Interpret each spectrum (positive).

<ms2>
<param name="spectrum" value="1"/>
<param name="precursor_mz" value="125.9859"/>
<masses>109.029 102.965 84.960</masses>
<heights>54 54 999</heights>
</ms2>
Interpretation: Likely calcium adduct ion: CaC3H4NO2+. A better scan would help confirm this. Estimated probability 0.83. It comes off at 3.0 min.

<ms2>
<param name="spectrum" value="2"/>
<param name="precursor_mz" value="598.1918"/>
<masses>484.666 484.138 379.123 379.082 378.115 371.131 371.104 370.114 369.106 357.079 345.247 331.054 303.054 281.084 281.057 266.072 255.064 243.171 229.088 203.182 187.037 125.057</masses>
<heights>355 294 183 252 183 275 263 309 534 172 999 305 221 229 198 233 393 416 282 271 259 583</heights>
<assignment>"" "" "" "C21H15O7+" "" "C15H24NaO9+" "" "C16H20NO9+" "C16H19NO9+•" "C13H18NaO10+" "" "C12H13NO10+•" "" "C8H18NaO9+" "C18H10NaO2+" "" "C15H11O4+" "C15H24NaO+" "C17H11N+•" "" "C9H8NaO3+" "C5H10NaO2+"</assignment>
</ms2>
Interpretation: Tentative composition C28H33NNaO12+. Another ion of the same compound would help confirm this. Estimated probability 0.55. It comes off at 3.0 min.

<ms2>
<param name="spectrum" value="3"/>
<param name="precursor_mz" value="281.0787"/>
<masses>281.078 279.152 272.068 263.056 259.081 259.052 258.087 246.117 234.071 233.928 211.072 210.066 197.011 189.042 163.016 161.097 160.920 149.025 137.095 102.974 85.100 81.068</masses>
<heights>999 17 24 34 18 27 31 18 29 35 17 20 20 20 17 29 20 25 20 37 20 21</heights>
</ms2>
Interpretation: Tentative composition C15H14NaO4+. A better scan would help confirm this. It comes off at 3.1 min.

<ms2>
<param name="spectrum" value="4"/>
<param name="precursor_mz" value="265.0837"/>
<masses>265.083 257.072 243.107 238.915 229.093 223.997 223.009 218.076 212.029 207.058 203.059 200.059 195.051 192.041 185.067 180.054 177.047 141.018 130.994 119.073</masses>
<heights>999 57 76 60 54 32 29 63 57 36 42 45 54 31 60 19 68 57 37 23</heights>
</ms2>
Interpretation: Tentative composition C15H14NaO3+. A better scan would help confirm this. It comes off at 3.1 min.

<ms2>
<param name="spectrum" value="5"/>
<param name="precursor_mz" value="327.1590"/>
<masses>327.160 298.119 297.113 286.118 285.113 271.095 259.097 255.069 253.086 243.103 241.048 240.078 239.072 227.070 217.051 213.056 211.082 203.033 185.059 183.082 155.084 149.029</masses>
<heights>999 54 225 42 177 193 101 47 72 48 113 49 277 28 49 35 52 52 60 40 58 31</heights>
<assignment>"C20H23O4+ (precursor)" "C18H18O4+•" "C18H17O4+ (C2H6 lost)" "" "C17H17O4+ (C3H6 lost)" "C16H15O4+ (C4H8 lost)" "C15H15O4+ (C5H8 lost)" "" "C16H13O3+ (C4H10O lost)" "C15H15O3+ (C5H8O lost)" "" "" "" "C14H11O3+" "C12H9O4+" "C13H9O3+" "" "" "C12H9O2+" "" "" ""</assignment>
</ms2>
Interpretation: Ion C20H23O4+, likely [M+H]+ of C20H22O4; structure open. Estimated probability 0.96. It comes off at 3.1 min.
Possible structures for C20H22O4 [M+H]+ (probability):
  0.29 Dentatin, C=CC(C)(C)c1c2c(c(OC)c3ccc(=O)oc13)C=CC(C)(C)O2
  0.17 C=CC(C)(C)c1c(OC)c2c(c3ccc(=O)oc13)OC(C)(C)C=C2
  0.54 not listed

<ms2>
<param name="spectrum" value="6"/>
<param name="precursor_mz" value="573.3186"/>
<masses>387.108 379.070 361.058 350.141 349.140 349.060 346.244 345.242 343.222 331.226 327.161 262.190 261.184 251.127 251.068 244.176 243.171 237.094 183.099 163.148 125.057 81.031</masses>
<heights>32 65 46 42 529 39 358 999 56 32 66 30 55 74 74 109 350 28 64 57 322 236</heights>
<assignment>"" "" "" "" "C20H22NaO4+" "" "" "" "" "" "C20H23O4+" "" "C15H26NaO2+" "C12H20NaO4+" "C14H12NaO3+" "" "" "" "C8H16NaO3+" "C12H19+" "C5H10NaO2+" "C3H6NaO+"</assignment>
</ms2>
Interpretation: Tentative composition C34H46NaO6+. Estimated probability 0.57. It comes off at 3.1 min.

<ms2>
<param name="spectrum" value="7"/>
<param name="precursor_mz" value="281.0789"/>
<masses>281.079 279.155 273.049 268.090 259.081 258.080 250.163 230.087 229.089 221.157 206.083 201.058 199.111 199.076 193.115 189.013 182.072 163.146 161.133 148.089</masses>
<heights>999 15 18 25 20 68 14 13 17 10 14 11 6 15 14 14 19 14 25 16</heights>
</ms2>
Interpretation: Tentative composition C15H14NaO4+. A better scan would help confirm this. It comes off at 3.2 min.

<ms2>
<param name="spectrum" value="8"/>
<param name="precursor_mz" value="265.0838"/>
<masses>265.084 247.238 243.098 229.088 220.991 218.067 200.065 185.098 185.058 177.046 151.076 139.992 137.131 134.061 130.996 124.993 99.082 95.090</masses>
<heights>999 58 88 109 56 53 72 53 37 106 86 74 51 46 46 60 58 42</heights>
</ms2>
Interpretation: Tentative composition C15H14NaO3+. A better scan would help confirm this. It comes off at 3.2 min.

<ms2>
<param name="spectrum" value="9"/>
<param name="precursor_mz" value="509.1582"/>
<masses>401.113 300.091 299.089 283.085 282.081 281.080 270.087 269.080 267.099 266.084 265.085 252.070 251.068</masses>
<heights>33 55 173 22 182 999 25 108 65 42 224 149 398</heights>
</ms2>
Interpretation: Candidate ion formulas, none certain: C23H29N2O9S+ 0.09. It comes off at 3.2 min.

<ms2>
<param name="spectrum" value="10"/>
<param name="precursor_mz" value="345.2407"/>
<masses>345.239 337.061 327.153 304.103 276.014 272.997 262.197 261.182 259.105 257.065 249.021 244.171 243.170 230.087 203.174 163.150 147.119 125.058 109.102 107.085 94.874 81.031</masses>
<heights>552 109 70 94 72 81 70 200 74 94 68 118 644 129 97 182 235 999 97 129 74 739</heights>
<assignment>"C20H34NaO3+ (precursor)" "" "" "" "" "" "" "C15H26NaO2+ (C5H8O lost)" "" "" "" "" "" "" "" "" "" "C5H10NaO2+" "C8H13+" "" "" "C3H6NaO+"</assignment>
</ms2>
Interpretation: Tentative composition C20H34NaO3+. Estimated probability 0.77. It comes off at 3.2 min.

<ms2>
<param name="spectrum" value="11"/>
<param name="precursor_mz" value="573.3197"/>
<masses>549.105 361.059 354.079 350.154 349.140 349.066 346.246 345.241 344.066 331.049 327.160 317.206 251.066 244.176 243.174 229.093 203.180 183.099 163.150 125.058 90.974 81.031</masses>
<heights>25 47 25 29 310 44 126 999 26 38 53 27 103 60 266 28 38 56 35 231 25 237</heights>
<assignment>"" "" "" "" "C20H22NaO4+" "" "" "C20H34NaO3+" "" "" "C20H23O4+" "" "" "" "C17H23O+" "" "" "C8H16NaO3+" "" "C5H10NaO2+" "" "C3H6NaO+"</assignment>
</ms2>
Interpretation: Tentative composition C34H46NaO6+. Estimated probability 0.57. It comes off at 3.2 min.

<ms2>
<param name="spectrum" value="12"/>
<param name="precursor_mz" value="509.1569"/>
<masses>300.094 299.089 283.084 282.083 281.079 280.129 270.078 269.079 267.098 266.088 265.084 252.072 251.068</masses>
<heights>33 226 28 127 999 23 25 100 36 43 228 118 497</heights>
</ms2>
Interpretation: Candidate ion formulas, none certain: C27H29N2O4S2+ 0.13. It comes off at 3.2 min.

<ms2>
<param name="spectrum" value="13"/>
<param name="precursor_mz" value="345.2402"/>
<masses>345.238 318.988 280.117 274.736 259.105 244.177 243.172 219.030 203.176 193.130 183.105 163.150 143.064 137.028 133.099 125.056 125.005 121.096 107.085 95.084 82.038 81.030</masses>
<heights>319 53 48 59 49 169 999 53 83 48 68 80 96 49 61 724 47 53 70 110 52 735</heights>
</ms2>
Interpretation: Tentative composition C20H34NaO3+. A better scan would help confirm this. It comes off at 3.2 min.

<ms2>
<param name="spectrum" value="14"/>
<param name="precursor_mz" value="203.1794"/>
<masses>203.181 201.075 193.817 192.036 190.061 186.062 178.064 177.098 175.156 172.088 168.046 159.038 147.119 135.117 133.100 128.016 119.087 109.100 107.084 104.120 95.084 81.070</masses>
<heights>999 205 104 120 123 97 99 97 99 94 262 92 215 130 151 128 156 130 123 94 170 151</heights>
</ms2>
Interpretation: Composition C15H23+; not identified further. It comes off at 3.2 min.

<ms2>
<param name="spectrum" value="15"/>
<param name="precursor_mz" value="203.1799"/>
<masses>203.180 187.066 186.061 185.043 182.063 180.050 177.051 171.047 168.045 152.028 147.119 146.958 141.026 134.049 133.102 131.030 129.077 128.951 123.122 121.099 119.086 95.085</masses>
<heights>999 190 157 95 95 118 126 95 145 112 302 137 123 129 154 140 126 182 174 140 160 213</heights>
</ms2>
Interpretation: Tentative composition C15H23+. A better scan would help confirm this. Much of the strong signal is not assigned to this ion. It comes off at 3.2 min.

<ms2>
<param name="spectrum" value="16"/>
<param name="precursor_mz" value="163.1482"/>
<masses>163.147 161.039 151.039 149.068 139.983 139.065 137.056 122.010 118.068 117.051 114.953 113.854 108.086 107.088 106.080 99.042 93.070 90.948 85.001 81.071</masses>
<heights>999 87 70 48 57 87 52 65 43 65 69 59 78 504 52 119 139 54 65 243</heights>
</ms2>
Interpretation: Tentative composition C12H19+. It comes off at 3.2 min.

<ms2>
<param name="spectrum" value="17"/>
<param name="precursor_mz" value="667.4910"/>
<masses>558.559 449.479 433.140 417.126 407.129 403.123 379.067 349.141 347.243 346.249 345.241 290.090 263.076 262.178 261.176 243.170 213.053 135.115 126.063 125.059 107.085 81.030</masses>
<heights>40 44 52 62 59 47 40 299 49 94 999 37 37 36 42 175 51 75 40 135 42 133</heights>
<assignment>"" "" "" "" "" "" "" "" "" "" "" "" "" "" "" "" "C11H10NaO3+" "" "" "C7H9O2+" "C8H11+" ""</assignment>
</ms2>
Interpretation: Tentative composition C40H68NaO6+. Estimated probability 0.54. It comes off at 3.2 min.

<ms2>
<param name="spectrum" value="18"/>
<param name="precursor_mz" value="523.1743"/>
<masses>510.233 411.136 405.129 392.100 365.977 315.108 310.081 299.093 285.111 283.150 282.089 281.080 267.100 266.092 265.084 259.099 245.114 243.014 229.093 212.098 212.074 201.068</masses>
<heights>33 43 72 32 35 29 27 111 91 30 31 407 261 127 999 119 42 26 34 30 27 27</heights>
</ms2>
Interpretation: Candidate ion formulas, none certain: C24H31N2O9S+ 0.11. It comes off at 3.2 min.

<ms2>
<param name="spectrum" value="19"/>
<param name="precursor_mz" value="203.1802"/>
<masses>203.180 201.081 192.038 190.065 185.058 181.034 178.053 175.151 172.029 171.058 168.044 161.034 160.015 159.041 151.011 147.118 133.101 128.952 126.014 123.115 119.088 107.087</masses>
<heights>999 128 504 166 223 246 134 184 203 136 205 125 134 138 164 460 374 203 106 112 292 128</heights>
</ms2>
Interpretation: Composition C15H23+; not identified further. A better scan would help confirm this. Much of the strong signal is not assigned to this ion. It comes off at 3.2 min.

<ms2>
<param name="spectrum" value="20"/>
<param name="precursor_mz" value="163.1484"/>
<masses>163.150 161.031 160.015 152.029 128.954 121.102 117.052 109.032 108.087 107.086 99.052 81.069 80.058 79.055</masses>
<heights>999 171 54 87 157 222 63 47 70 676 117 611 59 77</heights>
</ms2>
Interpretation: Precursor loses C3H6 to 121.102, C4H8 to 107.086. Candidate ion formulas, none certain: C12H19+ 0.79. If C12H19+: fragment formulas: 121.102 C9H13+, 107.086 C8H11+, 81.069 C6H9+, 79.055 C6H7+. It comes off at 3.2 min.

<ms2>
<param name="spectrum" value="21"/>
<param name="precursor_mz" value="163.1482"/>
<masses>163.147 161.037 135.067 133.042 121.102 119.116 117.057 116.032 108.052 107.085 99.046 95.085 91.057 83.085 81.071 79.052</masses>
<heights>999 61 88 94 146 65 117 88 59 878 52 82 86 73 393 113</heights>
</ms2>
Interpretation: Precursor loses C3H6 to 121.102, C4H8 to 107.085. Small ions: 121.102 C9H13+, 107.085 C8H11+, 95.085 C7H11+, 83.085 C6H11+. It comes off at 3.2 min.

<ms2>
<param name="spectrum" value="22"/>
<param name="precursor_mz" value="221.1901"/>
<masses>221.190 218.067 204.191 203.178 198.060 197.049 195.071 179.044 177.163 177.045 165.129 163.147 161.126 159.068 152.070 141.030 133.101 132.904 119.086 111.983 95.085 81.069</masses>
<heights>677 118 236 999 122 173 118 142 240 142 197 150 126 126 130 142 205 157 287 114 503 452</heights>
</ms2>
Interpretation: Composition C15H25O+; not identified further. It comes off at 3.3 min.

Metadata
Organism or sample type: Citrus sinensis
Acquired on: maXis 4G
Preparation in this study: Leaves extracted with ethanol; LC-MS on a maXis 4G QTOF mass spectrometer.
Material: leaf
Method: maXis 4G LC-MS
Extract: ethanol
Title: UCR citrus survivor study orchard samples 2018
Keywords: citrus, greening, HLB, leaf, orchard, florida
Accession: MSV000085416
